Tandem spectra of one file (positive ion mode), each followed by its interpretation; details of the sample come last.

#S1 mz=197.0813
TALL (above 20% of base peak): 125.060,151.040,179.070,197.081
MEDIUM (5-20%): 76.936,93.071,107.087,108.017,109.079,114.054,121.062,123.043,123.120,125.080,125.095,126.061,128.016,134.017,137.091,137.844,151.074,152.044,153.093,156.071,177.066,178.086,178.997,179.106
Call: Likely formula C10H12O4 ([M+H]+, ion C10H13O4+). Observed at 2.2 min.
Peak formulas, by exact mass: m/z 93.071 C7H9+ (loss of C3H4O4); m/z 107.087 C8H11+ (loss of C2H2O4); m/z 125.060 C7H9O2+ (loss of C3H4O2); m/z 125.095 C8H13O+ (loss of C2O3); m/z 151.040 C8H7O3+ (loss of C2H6O); m/z 151.074 C9H11O2+ (loss of CH2O2); m/z 179.070 C10H11O3+ (loss of H2O); m/z 197.081 precursor

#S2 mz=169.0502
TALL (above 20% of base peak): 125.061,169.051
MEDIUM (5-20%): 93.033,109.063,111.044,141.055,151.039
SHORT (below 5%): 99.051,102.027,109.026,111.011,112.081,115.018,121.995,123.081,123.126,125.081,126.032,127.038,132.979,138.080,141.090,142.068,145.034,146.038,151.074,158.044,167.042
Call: Likely formula C8H8O4 ([M+H]+, ion C8H9O4+). Observed at 2.2 min.
Peak formulas, by exact mass: m/z 93.033 C6H5O+ (loss of C2H4O3); m/z 111.044 C6H7O2+ (loss of C2H2O2); m/z 125.061 C7H9O2+ (loss of CO2); m/z 127.038 C6H7O3+ (loss of C2H2O); m/z 141.055 C7H9O3+ (loss of CO); m/z 151.039 C8H7O3+ (loss of H2O); m/z 169.051 precursor

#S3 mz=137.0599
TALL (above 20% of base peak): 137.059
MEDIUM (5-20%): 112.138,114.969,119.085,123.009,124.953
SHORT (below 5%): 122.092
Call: Tentative composition C8H9O2+. Observed at 2.3 min.

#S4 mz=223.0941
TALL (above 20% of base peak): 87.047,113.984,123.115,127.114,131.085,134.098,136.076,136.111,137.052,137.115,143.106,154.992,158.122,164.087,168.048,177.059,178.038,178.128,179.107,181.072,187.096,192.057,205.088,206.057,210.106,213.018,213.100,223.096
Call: Tentative composition C10H16NaO4+. This ion alone may not settle the call. Observed at 2.3 min.

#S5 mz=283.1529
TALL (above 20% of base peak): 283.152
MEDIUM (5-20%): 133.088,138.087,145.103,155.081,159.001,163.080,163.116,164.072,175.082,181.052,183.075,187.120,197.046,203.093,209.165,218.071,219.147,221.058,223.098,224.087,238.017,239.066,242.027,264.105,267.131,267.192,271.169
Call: Tentative composition C15H23O5+. A better scan would help confirm this. Some main peaks are unassigned, so the spectrum may be mixed. Observed at 2.1 min.

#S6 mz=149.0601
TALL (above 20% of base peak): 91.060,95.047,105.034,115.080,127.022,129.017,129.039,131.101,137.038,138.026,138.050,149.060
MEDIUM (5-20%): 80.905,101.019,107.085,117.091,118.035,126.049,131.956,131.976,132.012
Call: Tentative composition C9H9O2+. Some main peaks are unassigned, so the spectrum may be mixed. Observed at 2.1 min.

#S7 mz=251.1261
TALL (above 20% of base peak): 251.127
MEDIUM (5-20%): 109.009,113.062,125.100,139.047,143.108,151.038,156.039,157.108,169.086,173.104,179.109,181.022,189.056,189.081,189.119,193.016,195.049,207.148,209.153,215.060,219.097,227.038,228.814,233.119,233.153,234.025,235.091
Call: Tentative composition C12H20NaO4+. This ion alone may not settle the call. Observed at 2.2 min.

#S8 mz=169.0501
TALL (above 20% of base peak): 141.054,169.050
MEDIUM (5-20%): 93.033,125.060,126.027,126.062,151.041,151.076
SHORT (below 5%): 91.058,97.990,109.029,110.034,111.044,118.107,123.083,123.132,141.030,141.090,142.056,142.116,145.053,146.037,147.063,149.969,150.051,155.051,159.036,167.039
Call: Likely formula C8H8O4 ([M+H]+, ion C8H9O4+). Observed at 2.1 min.
Peak formulas, by exact mass: m/z 93.033 C6H5O+ (loss of C2H4O3); m/z 109.029 C6H5O2+ (loss of C2H4O2); m/z 111.044 C6H7O2+ (loss of C2H2O2); m/z 125.060 C7H9O2+ (loss of CO2); m/z 141.054 C7H9O3+ (loss of CO); m/z 169.050 precursor

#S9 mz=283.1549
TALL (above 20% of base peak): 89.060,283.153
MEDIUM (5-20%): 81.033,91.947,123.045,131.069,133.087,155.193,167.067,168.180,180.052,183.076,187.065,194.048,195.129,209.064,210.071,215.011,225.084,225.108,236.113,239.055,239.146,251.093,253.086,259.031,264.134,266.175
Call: Tentative composition C15H23O5+. Some main peaks are unassigned, so the spectrum may be mixed. Observed at 2.2 min.

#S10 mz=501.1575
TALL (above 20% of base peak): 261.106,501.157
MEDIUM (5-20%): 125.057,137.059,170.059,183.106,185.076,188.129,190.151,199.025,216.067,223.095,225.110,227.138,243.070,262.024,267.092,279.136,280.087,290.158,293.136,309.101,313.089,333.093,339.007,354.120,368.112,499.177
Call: Tentative composition C20H30NaO13+. This ion alone may not settle the call. Observed at 2.1 min.

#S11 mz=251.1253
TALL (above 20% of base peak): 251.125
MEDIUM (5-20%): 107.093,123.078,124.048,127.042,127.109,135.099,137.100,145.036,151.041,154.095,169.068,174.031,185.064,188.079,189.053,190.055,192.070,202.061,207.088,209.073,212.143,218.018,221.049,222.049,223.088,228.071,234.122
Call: Tentative composition C12H20NaO4+. This ion alone may not settle the call. Observed at 2.2 min.

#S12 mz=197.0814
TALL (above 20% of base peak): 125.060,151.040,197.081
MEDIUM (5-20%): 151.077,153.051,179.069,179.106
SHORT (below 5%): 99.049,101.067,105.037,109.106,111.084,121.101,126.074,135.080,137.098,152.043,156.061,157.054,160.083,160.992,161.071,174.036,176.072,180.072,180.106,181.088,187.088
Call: Likely formula C10H12O4 ([M+H]+, ion C10H13O4+). A better scan would help confirm this. Observed at 2.2 min.
Peak formulas, by exact mass: m/z 125.060 C7H9O2+ (loss of C3H4O2); m/z 135.080 C9H11O+ (loss of CH2O3); m/z 151.040 C8H7O3+ (loss of C2H6O); m/z 179.069 C10H11O3+ (loss of H2O); m/z 197.081 precursor

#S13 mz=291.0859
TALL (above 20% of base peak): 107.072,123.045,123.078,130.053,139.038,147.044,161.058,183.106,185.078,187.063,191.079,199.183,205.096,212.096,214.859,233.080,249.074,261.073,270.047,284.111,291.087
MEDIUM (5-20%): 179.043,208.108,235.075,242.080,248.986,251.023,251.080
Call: Ion formula C15H15O6+; adduct and structure open. A better scan would help confirm this. Some main peaks are unassigned, so the spectrum may be mixed. Observed at 2.1 min.

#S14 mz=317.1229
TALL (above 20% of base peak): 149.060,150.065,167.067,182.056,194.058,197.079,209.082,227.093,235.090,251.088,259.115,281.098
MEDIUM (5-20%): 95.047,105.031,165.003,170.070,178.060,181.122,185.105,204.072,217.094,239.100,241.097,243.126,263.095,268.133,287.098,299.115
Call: Tentative composition C14H21O8+. A better scan would help confirm this. Observed at 2.1 min.

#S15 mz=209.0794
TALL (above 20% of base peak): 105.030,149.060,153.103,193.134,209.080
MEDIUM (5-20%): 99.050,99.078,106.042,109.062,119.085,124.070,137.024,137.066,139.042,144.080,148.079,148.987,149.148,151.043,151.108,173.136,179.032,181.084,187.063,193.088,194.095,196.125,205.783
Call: Tentative composition C9H14NaO4+. A better scan would help confirm this. Some main peaks are unassigned, so the spectrum may be mixed. Observed at 2.3 min.

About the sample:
Organism: Homo sapiens
MS platform: maXis (Bruker Daltonics maXis series)
Preparation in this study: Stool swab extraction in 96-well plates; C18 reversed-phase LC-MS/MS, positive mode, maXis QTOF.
Material: human stool
Title: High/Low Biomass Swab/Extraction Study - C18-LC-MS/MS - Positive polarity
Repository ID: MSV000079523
